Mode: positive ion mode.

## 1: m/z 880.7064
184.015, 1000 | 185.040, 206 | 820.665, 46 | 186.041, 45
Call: A weak lead: PC O-44:5, C52H96NO7P, [M+H]+. The selected precursor is its M+2 isotope peak. Retention time: 1437 s.

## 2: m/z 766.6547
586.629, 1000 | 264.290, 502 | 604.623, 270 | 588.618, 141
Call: Likely formula C46H89NO8 ([M+H-H2O]+, ion C46H88NO7+). This scan alone may not settle the call. Retention time: 1415 s.
Assigned peaks: 586.629: C41H80N+

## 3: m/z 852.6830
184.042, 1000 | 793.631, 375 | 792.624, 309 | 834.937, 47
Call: The ion is C50H95NO7P+. This scan alone may not settle the call. Retention time: 1449 s.

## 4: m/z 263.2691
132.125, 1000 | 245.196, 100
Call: Ion formula probably C14H35N2O2+. This scan alone may not settle the call. Retention time: 1450 s.

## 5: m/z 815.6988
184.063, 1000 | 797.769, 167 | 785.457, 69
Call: Ion formula probably C47H96N2O6P+. Retention time: 1428 s.

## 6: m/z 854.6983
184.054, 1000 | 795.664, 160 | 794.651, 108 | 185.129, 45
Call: Ion formula probably C50H97NO7P+. This scan alone may not settle the call. Some main peaks are unassigned, so the spectrum may be mixed. Retention time: 1445 s.

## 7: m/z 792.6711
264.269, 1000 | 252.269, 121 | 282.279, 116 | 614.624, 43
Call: Likely the lipid HexCer 42:2;O2 (C48H91NO8, [M+H-H2O]+). Retention time: 1412 s.
Assigned peaks: 614.624: C42H80NO+ | 282.279: C18H36NO+ | 264.269: C18H34N+ | 252.269: C17H34N+

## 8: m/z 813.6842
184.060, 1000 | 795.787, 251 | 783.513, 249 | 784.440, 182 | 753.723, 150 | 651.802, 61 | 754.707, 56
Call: Ion formula probably C47H94N2O6P+. This scan alone may not settle the call. Retention time: 1428 s.

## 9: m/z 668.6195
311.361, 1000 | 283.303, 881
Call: The ion is C41H82NO5+. This scan alone may not settle the call. Some main peaks are unassigned, so the spectrum may be mixed. Retention time: 1420 s.

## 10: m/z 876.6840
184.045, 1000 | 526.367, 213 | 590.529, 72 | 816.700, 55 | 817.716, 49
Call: Ion formula probably C52H95NO7P+. This scan alone may not settle the call. Retention time: 1427 s.

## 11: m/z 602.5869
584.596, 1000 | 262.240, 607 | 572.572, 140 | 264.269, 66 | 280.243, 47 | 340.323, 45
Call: The ion is C40H76NO2+. This scan alone may not settle the call. Some main peaks are unassigned, so the spectrum may be mixed. Retention time: 1426 s.

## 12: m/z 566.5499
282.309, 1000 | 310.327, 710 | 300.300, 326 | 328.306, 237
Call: Ion formula probably C36H72NO3+. Some main peaks are unassigned, so the spectrum may be mixed. Retention time: 1410 s.

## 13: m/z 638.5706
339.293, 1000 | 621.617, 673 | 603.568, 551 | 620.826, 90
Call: The ion is C39H76NO5+. Some main peaks are unassigned, so the spectrum may be mixed. Retention time: 1404 s.

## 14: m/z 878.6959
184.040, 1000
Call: Likely formula C52H96NO7P ([M+H]+, ion C52H97NO7P+). This scan alone may not settle the call. Retention time: 1432 s.
Assigned peaks: 184.040: C11H6NO2+

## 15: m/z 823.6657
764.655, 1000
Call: Likely formula C46H93N2O6P ([M+Na]+, ion C46H93N2NaO6P+). This scan alone may not settle the call. Retention time: 1440 s.

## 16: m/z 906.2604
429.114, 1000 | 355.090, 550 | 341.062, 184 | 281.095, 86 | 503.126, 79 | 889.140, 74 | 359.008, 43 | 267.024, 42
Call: Likely siloxane background ion. This scan alone may not settle the call. Retention time: 1449 s.

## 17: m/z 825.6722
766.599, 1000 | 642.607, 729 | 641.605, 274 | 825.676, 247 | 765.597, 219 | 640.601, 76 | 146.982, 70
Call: A weak lead: SM 41:1;O2, C46H93N2O6P, [M+Na]+. The selected precursor is its M+2 isotope peak. Retention time: 1433 s.

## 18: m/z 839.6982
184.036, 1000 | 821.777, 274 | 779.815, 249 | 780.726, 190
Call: Likely formula C49H95N2O6P ([M+H]+, ion C49H96N2O6P+). This scan alone may not settle the call. Retention time: 1402 s.
Assigned peaks: 184.036: C4H11NO5P+

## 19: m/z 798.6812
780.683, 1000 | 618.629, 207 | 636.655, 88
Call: Ion formula probably C47H92NO8+. Retention time: 1443 s.

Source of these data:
Mass spectrometer: LTQ Velos ETD
Run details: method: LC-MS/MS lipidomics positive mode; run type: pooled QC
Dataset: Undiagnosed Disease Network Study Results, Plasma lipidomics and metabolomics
